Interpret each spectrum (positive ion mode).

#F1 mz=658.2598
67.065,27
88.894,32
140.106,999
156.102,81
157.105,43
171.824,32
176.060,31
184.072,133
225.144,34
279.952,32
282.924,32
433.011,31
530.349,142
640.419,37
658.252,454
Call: Fragments with one fitting formula: 156.102 C8H14NO2+, 140.106 C8H14NO+. No formula scored well. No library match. Elutes at 7.4 min.

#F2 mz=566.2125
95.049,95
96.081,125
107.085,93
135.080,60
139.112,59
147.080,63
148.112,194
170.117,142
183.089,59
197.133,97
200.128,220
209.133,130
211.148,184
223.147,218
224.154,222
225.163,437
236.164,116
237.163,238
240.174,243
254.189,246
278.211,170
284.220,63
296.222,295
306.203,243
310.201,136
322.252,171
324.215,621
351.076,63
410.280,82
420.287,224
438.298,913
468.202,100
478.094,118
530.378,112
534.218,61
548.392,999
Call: Fragments with one fitting formula: 170.117 C9H16NO2+, 148.112 C10H14N+, 135.080 C9H11O+, 107.085 C8H11+, 96.081 C6H10N+, 95.049 C6H7O+. No formula scored well. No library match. Elutes at 8.2 min.

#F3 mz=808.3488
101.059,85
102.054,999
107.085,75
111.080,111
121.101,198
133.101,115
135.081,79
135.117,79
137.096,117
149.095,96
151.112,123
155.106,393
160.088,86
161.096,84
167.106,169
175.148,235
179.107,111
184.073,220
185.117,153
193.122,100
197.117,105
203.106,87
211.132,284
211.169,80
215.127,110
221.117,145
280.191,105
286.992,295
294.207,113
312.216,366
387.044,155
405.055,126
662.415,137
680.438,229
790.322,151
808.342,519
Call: Fragments with one fitting formula: 167.106 C10H15O2+, 155.106 C9H15O2+, 149.095 C10H13O+, 137.096 C9H13O+, 133.101 C10H13+, 121.101 C9H13+, 111.080 C7H11O+, 107.085 C8H11+, 102.054 C4H8NO2+, 101.059 C5H9O2+. No formula scored well. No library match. Elutes at 8.3 min.

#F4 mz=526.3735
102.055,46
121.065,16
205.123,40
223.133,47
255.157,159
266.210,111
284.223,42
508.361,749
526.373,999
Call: Precursor loses H2O to 508.361. Fragments with one fitting formula: 102.055 C4H8NO2+. No formula scored well. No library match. Elutes at 8.4 min.

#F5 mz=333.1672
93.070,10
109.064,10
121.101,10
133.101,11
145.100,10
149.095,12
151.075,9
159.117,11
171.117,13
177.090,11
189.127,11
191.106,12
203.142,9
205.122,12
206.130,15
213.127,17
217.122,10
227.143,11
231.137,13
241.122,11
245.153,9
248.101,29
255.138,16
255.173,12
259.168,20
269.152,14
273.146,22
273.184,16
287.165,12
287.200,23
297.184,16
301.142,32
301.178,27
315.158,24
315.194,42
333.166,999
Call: Ion formula probably C17H26NaO5+. Confidence 0.63. Elutes at 8.7 min.
Fragment ions: 333.166 C17H26NaO5+ (precursor) | 273.146 C15H22NaO3+ (C2H4O2 lost) | 259.168 C17H23O2+ (H3NaO3 lost) | 255.138 C17H19O2+ (H7NaO3 lost) | 248.101 C12H17NaO4+• | 245.153 C16H21O2+ (CH5NaO3 lost) | 231.137 C15H19O2+ | 217.122 C14H17O2+ | 213.127 C15H17O+ | 206.130 C13H18O2+• | 203.142 C14H19O+ | 191.106 C12H15O2+ | 189.127 C13H17O+ | 177.090 C11H13O2+ | 171.117 C13H15+ | 159.117 C12H15+ | 151.075 C9H11O2+ | 149.095 C10H13O+ | 145.100 C11H13+ | 133.101 C10H13+ | 121.101 C9H13+ | 109.064 C7H9O+ | 93.070 C7H9+

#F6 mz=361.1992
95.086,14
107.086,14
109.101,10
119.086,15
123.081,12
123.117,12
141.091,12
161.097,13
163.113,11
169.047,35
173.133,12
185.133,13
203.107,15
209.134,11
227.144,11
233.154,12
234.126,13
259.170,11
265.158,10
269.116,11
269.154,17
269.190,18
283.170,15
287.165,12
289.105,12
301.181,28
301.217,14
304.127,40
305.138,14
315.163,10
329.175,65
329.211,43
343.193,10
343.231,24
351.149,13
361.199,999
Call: Fragments with one fitting formula: 109.101 C8H13+, 107.086 C8H11+, 95.086 C7H11+. No formula scored well. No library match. Elutes at 9.4 min.

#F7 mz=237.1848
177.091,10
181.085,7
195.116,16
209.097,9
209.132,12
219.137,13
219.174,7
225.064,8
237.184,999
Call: Ion formula probably C15H25O2+. Another ion of the same compound would help confirm this. Elutes at 9.6 min.

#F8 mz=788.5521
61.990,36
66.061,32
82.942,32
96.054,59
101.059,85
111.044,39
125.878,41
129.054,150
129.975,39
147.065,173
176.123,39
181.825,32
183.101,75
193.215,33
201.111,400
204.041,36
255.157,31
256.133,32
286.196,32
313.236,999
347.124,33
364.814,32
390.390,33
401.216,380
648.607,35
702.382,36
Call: Likely formula C42H74O12 ([M+NH4]+, ion C42H78NO12+). Confidence 0.75. Elutes at 11.4 min.
Fragment ions: 401.216 C20H33O8+ | 313.236 C18H33O4+ | 201.111 C10H17O4+ | 183.101 C10H15O3+ | 147.065 C6H11O4+ | 129.054 C6H9O3+ | 101.059 C5H9O2+

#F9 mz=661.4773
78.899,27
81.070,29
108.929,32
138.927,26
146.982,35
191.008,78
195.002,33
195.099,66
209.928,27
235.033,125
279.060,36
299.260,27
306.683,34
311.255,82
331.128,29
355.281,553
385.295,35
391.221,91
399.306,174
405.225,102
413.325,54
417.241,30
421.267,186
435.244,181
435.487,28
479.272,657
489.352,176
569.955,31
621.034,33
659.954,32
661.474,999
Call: Ion formula probably C36H66N2NaO7+. This scan alone may not settle the call. Confidence 0.62. Elutes at 12.0 min.
Ranked candidates for C36H66N2O7 [M+Na]+: CC(C)CCCCCCCC=CCCC(=O)OC(CCCCCCCCCCC(C)C)CC(=O)NCC(=O)NC(CO)C(=O)O 0.28 | CCCCCC=CCCCCCCCC(=O)OC(CCCCCCCC)CCCCCCC(=O)NCC(=O)NC(CO)C(=O)O 0.07 | something else 0.65
Fragment ions: 661.474 C36H66N2NaO7+ (precursor) | 479.272 C23H40N2NaO7+ | 435.244 C21H36N2NaO6+ | 413.325 C24H45O5+ | 399.306 C21H44NaO5+ | 355.281 C19H40NaO4+ | 311.255 C17H36NaO3+ | 195.099 C9H16NaO3+ | 81.070 C6H9+

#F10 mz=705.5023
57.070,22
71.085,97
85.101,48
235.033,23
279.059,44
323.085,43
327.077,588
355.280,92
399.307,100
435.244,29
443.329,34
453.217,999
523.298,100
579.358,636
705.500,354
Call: Ion formula probably C45H70O4P+. This scan alone may not settle the call. Confidence 0.61. Elutes at 12.5 min.
Fragment ions: 705.500 C45H70O4P+ (precursor) | 579.358 C36H52O4P+ | 453.217 C27H34O4P+ | 327.077 C18H16O4P+ | 85.101 C6H13+ | 71.085 C5H11+

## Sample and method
Source given for the study: environmental samples
Instrument: LTQ Orbitrap Elite
Preparation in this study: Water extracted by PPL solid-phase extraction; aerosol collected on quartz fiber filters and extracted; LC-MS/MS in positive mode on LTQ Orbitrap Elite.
This injection: material: seawater or river water; setting: surf zone; method: LC-MS/MS positive mode, LTQ Orbitrap Elite; extract: PPL solid-phase extraction; latitude and longitude as deposited: 32.87 N, 117.26 W
Data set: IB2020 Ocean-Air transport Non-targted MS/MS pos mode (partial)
